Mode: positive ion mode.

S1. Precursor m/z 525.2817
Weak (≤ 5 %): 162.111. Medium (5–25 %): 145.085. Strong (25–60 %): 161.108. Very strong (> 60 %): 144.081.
Low-mass fragments fit 161.108 C10H13N2+, 144.081 C10H10N+. Ranked ion formulas (unconfirmed): C26H41N2O9+ (77% of fragment height). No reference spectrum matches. Eluted at 298 s.

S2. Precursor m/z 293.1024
Weak (≤ 5 %): 58.934, 68.050, 99.041, 121.029 [C7H5O2+], 137.059 [C8H9O2+], 150.026, 207.105, 248.092. Medium (5–25 %): 69.034 [C4H5O+], 70.066, 71.086 [C5H11+], 81.034 [C5H5O+], 84.081, 85.029 [C4H5O2+], 86.097, 98.985, 100.076, 108.045, 108.053, 119.050 [C8H7O+], 127.039 [C6H7O3+], 147.044 [C9H7O2+], 187.076 [C12H11O2+], 215.071 [C13H11O3+ loss of C2H6O3], 233.082 [C13H13O4+ loss of C2H4O2], 277.083, 293.105 [C15H17O6+ precursor]. Very strong (> 60 %): 107.050 [C7H7O+], 149.024 [C8H5O3+].
Best ion formula, uncertain: C15H17O6+. Confidence 0.84. Eluted at 298 s.

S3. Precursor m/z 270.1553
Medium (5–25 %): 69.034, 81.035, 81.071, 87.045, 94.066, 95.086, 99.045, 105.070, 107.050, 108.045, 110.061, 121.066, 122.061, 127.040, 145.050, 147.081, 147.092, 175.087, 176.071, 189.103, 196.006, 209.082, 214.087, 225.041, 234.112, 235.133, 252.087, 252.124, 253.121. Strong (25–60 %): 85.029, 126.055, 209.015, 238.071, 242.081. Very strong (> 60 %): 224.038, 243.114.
No confident formula. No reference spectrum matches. Eluted at 299 s.

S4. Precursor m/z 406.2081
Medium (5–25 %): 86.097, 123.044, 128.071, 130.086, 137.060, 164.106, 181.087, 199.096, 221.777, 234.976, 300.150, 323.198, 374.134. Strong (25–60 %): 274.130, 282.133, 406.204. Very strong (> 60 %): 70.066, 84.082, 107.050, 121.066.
Low-mass fragments fit 128.071 C6H10NO2+, 121.066 C8H9O+, 107.050 C7H7O+, 86.097 C5H12N+, 84.082 C5H10N+, 70.066 C4H8N+. No confident formula. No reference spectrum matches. Eluted at 301 s.

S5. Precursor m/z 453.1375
Weak (≤ 5 %): 64.959, 66.990, 100.884, 110.037 [C6H6O2+•], 111.045 [C6H7O2+], 123.044 [C7H7O2+], 125.060 [C7H9O2+], 126.055, 131.984, 133.065 [C9H9O+], 137.060 [C8H9O2+], 149.060 [C9H9O2+], 177.055 [C10H9O3+], 189.055 [C11H9O3+], 191.071 [C11H11O3+], 193.086 [C11H13O3+], 227.092 [C11H15O5+], 231.103 [C14H15O3+], 256.721, 273.114 [C16H17O4+], 291.086 [C13H16NaO6+], 329.084, 331.119 [C18H19O6+]. Medium (5–25 %): 153.055 [C8H9O3+], 167.071 [C9H11O3+], 209.081 [C11H13O4+], 391.136. Very strong (> 60 %): 453.138 [C19H26NaO11+ precursor].
Best ion formula, uncertain: C19H26NaO11+. Confidence 0.51. Eluted at 302 s.

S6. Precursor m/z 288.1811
Medium (5–25 %): 70.066, 71.050 [C4H7O+], 72.082, 81.034 [C5H5O+], 84.081, 85.029 [C4H5O2+], 86.061, 86.097, 88.076, 94.066, 95.086 [C7H11+], 99.045 [C5H7O2+], 105.070 [C8H9+], 109.029 [C6H5O2+], 109.065 [C7H9O+], 111.045 [C6H7O2+], 112.076, 118.931, 126.055, 129.846, 130.087, 144.081, 182.082, 182.118 [C10H16NO2+], 183.112, 201.054, 219.067, 230.056, 235.133, 242.082, 253.144 [C14H21O4+ loss of H2O + NH3], 271.107, 288.179 [C14H26NO5+ precursor]. Strong (25–60 %): 127.039 [C6H7O3+]. Very strong (> 60 %): 107.050 [C7H7O+], 243.114.
Best ion formula, uncertain: C14H26NO5+. This spectrum alone may not be enough to confirm it. Confidence 0.64. Eluted at 305 s.

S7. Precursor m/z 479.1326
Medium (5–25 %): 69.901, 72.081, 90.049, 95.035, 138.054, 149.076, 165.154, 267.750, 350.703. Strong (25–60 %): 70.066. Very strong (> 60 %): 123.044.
Low-mass fragments fit 123.044 C7H7O2+, 72.081 C4H10N+, 70.066 C4H8N+. No confident formula. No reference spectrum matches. Eluted at 306 s.

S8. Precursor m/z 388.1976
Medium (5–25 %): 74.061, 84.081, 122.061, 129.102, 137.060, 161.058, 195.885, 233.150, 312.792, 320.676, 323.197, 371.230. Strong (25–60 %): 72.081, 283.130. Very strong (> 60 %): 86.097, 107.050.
Low-mass fragments fit 122.061 C7H8NO+, 107.050 C7H7O+, 86.097 C5H12N+, 84.081 C5H10N+, 74.061 C3H8NO+, 72.081 C4H10N+. No confident formula. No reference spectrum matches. Eluted at 308 s.

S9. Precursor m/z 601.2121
Weak (≤ 5 %): 50.931, 70.066, 84.082, 95.011 [C3H4NaO2+], 97.121, 107.050 [C7H7O+], 113.022 [C3H6NaO3+], 114.881, 136.041, 141.053 [C5H10NaO3+], 144.081, 183.081 [C13H11O+], 184.034, 185.043 [C6H10NaO5+], 194.778, 203.054 [C6H12NaO6+], 211.077 [C14H11O2+], 243.104 [C15H15O3+], 319.102 [C11H20NaO9+], 348.100, 363.092 [C12H20NaO11+], 365.108 [C12H22NaO11+], 405.139 [C15H26NaO11+], 421.137 [C17H25O12+], 439.159 [C19H28NaO10+]. Medium (5–25 %): 201.037 [C6H10NaO6+], 329.085 [C12H18NaO9+], 347.096 [C12H20NaO10+]. Very strong (> 60 %): 601.213 [C25H38NaO15+ precursor].
Likely formula C25H38O15 ([M+Na]+, ion C25H38NaO15+). Confidence 0.89. Eluted at 308 s.

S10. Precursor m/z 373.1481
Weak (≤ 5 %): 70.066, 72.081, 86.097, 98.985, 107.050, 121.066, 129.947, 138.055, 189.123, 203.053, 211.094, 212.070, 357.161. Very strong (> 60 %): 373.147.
Low-mass fragments fit 121.066 C8H9O+, 107.050 C7H7O+, 86.097 C5H12N+, 72.081 C4H10N+, 70.066 C4H8N+. No confident formula. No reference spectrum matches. Eluted at 309 s.

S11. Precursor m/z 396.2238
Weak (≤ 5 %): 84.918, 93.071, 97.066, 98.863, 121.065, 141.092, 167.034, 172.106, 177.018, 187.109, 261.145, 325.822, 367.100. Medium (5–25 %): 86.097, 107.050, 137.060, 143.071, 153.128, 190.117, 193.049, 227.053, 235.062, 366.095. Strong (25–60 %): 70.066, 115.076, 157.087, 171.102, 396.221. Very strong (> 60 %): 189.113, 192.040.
Low-mass fragments fit 171.102 C9H15O3+, 157.087 C8H13O3+, 153.128 C10H17O+, 143.071 C7H11O3+, 115.076 C6H11O2+, 107.050 C7H7O+, 86.097 C5H12N+. No confident formula. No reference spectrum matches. Eluted at 311 s.

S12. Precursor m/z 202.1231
Weak (≤ 5 %): 55.019 [C3H3O+], 67.055 [C5H7+], 69.034 [C4H5O+], 70.066 [C4H8N+], 79.055 [C6H7+], 81.034 [C5H5O+], 81.071 [C6H9+], 85.029, 86.097 [C5H12N+], 95.050 [C6H7O+], 102.092 [C5H12NO+], 107.049 [C7H7O+ loss of C6H9N], 111.045, 121.029, 121.065 [C8H9O+ loss of C5H7N], 126.055, 132.081 [C9H10N+ loss of C4H6O], 135.081 [C9H11O+ loss of C4H5N], 143.035, 145.065 [C10H9O+ loss of C3H7N], 153.091, 157.076, 157.088, 162.077, 171.102, 175.087, 184.097, 184.133, 185.072. Medium (5–25 %): 60.082 [C3H10N+], 97.029, 107.086 [C8H11+ loss of C5H5NO], 125.024, 158.097 [C11H12N+ loss of C2H4O], 160.076 [C10H10NO+ loss of C3H6]. Very strong (> 60 %): 202.123 [C13H16NO+ precursor].
Best ion formula, uncertain: C13H16NO+. Confidence 0.65. Eluted at 312 s.

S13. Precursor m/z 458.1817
Weak (≤ 5 %): 69.034 [C4H5O+], 86.061 [C4H8NO+], 97.029, 130.066, 147.077, 154.066, 185.165, 246.145. Medium (5–25 %): 70.066 [C4H8N+], 72.082 [C4H10N+], 85.029 [C4H5O2+], 86.097 [C5H12N+], 135.045 [C8H7O2+], 138.064, 158.061 [C10H8NO+], 160.075, 245.115, 246.117, 297.133. Strong (25–60 %): 159.068 [C10H9NO+•], 296.129 [C18H18NO3+], 458.184 [C24H28NO8+ precursor]. Very strong (> 60 %): 137.060 [C8H9O2+].
Best ion formula, uncertain: C24H28NO8+. Confidence 0.51. Eluted at 313 s.

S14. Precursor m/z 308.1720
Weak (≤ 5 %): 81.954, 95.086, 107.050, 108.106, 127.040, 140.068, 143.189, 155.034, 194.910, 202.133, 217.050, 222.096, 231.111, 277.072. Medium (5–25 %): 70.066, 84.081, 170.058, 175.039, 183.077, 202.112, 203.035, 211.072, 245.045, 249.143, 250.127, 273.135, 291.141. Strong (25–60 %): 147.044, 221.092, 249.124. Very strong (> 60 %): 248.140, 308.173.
Neutral losses: H2O + NH3 to 273.135. Low-mass fragments fit 107.050 C7H7O+, 95.086 C7H11+, 84.081 C5H10N+, 70.066 C4H8N+. No confident formula. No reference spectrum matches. Eluted at 313 s.

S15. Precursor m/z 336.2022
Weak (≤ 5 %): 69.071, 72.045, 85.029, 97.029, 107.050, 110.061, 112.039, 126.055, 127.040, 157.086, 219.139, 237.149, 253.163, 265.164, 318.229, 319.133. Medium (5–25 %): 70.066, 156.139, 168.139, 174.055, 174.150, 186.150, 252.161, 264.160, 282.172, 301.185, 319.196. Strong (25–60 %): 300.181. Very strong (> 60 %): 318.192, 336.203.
Likely formula C15H29NO7 ([M+H]+, ion C15H30NO7+). Eluted at 314 s.

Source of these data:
Sample origin: Cyrtopodium glutiniferum
MS platform: Q Exactive Plus
Preparation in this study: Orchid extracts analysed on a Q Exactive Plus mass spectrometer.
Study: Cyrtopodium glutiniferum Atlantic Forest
